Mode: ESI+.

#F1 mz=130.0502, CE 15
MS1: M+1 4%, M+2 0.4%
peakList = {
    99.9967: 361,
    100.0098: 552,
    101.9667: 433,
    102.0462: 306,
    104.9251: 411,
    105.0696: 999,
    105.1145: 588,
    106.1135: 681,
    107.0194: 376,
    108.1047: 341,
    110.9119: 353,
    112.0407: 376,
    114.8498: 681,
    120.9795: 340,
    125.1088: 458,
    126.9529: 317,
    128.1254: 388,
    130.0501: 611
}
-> Composition C5H8NO3+; not identified further. May be an in-source fragment. Much of the strong signal is not assigned to this ion. It comes off at 2.3 min.

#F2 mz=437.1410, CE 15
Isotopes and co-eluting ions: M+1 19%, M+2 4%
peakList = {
    261.1095: (999, "C13H18NaO4+"),
    262.1126: 132
}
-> Composition C19H26NaO10+; not identified further. This scan alone may not settle the call. It comes off at 2.4 min.

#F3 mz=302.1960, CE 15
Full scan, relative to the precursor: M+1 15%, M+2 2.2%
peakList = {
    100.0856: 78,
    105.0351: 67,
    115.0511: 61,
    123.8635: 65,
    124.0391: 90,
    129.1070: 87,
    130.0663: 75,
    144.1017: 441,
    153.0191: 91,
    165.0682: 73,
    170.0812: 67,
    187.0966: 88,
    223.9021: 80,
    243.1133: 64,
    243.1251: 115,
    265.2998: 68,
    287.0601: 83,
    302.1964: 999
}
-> Ion formula probably C15H28NO5+. It comes off at 2.6 min.

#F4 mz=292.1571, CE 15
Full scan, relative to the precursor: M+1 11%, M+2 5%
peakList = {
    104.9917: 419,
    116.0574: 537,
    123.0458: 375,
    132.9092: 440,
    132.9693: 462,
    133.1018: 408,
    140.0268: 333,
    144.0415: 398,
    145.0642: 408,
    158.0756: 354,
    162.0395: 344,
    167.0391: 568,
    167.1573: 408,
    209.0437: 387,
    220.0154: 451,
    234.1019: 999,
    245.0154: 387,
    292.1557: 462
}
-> Ion formula probably C13H26NO4S+. This spectrum alone may not be enough to confirm it. Much of the strong signal is not assigned to this ion. It comes off at 2.6 min.

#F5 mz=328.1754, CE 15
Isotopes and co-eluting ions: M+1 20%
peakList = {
    107.0860: (104, "C8H11+"),
    109.0647: (102, "C7H9O+"),
    117.0687: (104, "C9H9+"),
    125.0964: (182, "C8H13O+"),
    126.0256: 104,
    128.0714: (323, "C6H10NO2+"),
    129.0759: 144,
    132.0815: (102, "C9H10N+"),
    135.0795: (132, "C9H11O+"),
    136.0745: (140, "C8H10NO+"),
    137.1089: 102,
    159.0461: 165,
    193.1158: 128,
    199.0234: (120, "C8H7O6+"),
    218.1562: 181,
    236.1708: 120,
    264.1601: (468, "C15H22NO3+"),
    282.1697: (999, "C15H24NO4+")
}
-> Ion formula probably C16H26NO6+. It comes off at 2.6 min.

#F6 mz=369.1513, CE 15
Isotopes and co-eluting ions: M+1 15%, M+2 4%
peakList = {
    107.0855: (33, "C8H11+"),
    111.0838: 41,
    119.0837: 56,
    130.0660: 71,
    145.0989: 75,
    193.1197: (595, "C10H18NaO2+"),
    194.1231: 143,
    197.1165: 59,
    199.0213: (300, "C6H8NaO6+"),
    203.0706: 52,
    210.0202: 34,
    217.0285: 129,
    217.0352: (84, "C8H9O7+"),
    239.1093: 34,
    262.0635: 52,
    279.0988: 32,
    353.8305: 33,
    369.1510: (999, "C16H26NaO8+ precursor")
}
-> Ion formula probably C16H26NaO8+. It comes off at 2.7 min.

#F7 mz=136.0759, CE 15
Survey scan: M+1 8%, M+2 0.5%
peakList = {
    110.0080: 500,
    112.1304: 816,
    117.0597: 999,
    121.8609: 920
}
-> Ion formula probably C8H10NO+. Much of the strong signal is not assigned to this ion. It comes off at 2.4 min.

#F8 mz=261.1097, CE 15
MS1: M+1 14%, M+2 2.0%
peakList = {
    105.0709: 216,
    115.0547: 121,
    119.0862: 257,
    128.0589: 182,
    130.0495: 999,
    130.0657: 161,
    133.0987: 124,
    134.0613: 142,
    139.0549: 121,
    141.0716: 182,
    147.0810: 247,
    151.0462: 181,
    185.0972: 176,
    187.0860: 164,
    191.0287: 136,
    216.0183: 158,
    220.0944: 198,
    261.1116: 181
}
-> Fragments with one fitting formula: 130.0657 C9H8N+, 119.0862 C9H11+, 105.0709 C8H9+. Often a marker: 130.0657 (indole methylene); isomers are possible. It comes off at 2.5 min.

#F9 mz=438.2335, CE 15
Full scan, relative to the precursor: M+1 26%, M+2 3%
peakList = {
    135.0551: (190, "C7H7N2O+"),
    147.1167: (233, "C11H15+"),
    159.1178: (190, "C12H15+"),
    182.0514: 435,
    185.0455: 203,
    201.0015: 212,
    224.0283: 186,
    227.1196: (281, "C14H15N2O+"),
    245.1198: 211,
    261.1114: (999, "C15H17O4+"),
    263.1205: 400,
    264.0568: 212,
    264.1314: (248, "C8H18N5O5+"),
    265.1395: (359, "C10H21N2O6+"),
    266.1067: 739,
    357.1306: 268,
    388.1244: 238,
    421.1422: 225
}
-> Ion formula probably C20H32N5O6+. This spectrum alone may not be enough to confirm it. It comes off at 2.6 min.

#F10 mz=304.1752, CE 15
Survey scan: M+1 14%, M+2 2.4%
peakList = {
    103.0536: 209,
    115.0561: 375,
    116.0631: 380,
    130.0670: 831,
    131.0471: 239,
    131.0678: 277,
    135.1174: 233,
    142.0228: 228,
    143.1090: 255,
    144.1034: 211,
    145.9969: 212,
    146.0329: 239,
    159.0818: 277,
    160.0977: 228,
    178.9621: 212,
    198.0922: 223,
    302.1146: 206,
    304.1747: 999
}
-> Fragments with one fitting formula: 144.1034 C7H14NO2+, 135.1174 C10H15+. It comes off at 2.4 min.

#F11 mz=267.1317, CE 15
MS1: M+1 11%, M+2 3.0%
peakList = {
    103.0530: 103,
    124.0068: 77,
    124.0338: 56,
    130.0635: (85, "C7H9NNa+"),
    133.1298: 53,
    136.1137: 71,
    151.0483: (617, "C5H8N2NaO2+"),
    152.0306: (285, "C5H7NNaO3+"),
    152.0529: 103,
    153.0371: 73,
    169.0586: (135, "C5H10N2NaO3+"),
    196.0787: 65,
    197.0950: 53,
    223.1349: 54,
    232.8874: 77,
    249.1193: (56, "C11H18N2NaO3+"),
    250.1066: (239, "C11H17NNaO4+"),
    267.1313: (999, "C11H20N2NaO4+ precursor")
}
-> [M+Na]+ of C11H20N2O4; a weak lead is hexanoylglutamine, CCCCCC(=O)NC(CCC(N)=O)C(=O)O or something close to it. This scan alone may not settle the call. It comes off at 2.7 min.
Structure candidates for C11H20N2O4 [M+Na]+, most likely first: hexanoylglutamine, CCCCCC(=O)NC(CCC(N)=O)C(=O)O (0.31) | isocaproylglutamine, CC(C)CCC(=O)NC(CCC(N)=O)C(=O)O (0.04) | not listed (0.65)

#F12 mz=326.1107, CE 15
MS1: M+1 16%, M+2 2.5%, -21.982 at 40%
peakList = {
    109.1027: 64,
    117.1075: 45,
    123.0524: (97, "C4H8N2NaO+"),
    128.0683: (45, "C4H11NNaO2+"),
    137.0971: (61, "C9H13O+"),
    147.0813: (208, "C10H11O+"),
    151.0485: (97, "C5H8N2NaO2+"),
    152.0299: 72,
    165.0941: 42,
    169.0605: (60, "C7H9N2O3+"),
    198.0516: 61,
    263.8332: 41,
    280.1029: 52,
    281.0889: (321, "C14H14N2NaO3+"),
    281.1028: 60,
    309.0841: (325, "C15H14N2NaO4+"),
    310.0925: 67,
    326.1109: (999, "C15H17N3NaO4+ precursor")
}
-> [M+Na]+ of C15H17N3O4, probably indol-3-ylacetylglutamine, NC(=O)CCC(NC(=O)Cc1c[nH]c2ccccc12)C(=O)O. Likely class: Carboxylic acids and derivatives. This scan alone may not settle the call. It comes off at 2.5 min.
Structure candidates for C15H17N3O4 [M+Na]+, most likely first: indol-3-ylacetylglutamine, NC(=O)CCC(NC(=O)Cc1c[nH]c2ccccc12)C(=O)O (0.70) | NC(=O)CCC(NC(=O)Cc1cc2ccccc2[nH]1)C(=O)O (0.03) | not listed (0.27)

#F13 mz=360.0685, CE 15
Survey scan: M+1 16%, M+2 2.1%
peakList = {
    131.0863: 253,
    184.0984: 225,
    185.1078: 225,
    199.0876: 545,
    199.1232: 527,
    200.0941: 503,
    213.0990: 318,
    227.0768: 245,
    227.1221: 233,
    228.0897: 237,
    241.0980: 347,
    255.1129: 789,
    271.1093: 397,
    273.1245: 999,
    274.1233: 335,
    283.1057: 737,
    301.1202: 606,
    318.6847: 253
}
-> Fragments with one fitting formula: 131.0863 C10H11+. It comes off at 2.7 min.

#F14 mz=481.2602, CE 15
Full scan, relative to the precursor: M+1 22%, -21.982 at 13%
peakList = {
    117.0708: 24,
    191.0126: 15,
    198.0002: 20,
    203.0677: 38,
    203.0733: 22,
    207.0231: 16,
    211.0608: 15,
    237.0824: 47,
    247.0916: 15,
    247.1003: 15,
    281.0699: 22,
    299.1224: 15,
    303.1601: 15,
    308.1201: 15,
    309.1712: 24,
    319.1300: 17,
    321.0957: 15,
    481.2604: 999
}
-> Ion formula probably C20H42NaO11+. Another ion of the same compound would help confirm this. It comes off at 2.5 min.

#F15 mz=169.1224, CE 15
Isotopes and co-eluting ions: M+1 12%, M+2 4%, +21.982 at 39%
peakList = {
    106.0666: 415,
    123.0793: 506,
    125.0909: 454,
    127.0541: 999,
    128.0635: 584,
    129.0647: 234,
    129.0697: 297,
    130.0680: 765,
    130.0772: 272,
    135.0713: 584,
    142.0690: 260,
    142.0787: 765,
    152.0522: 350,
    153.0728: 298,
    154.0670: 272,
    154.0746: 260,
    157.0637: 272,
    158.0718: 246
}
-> Ion formula probably C10H17O2+. This scan alone may not settle the call. Much of the strong signal is not assigned to this ion. It comes off at 2.6 min.

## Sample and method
Instrument: Waters SYNAPT G2-S
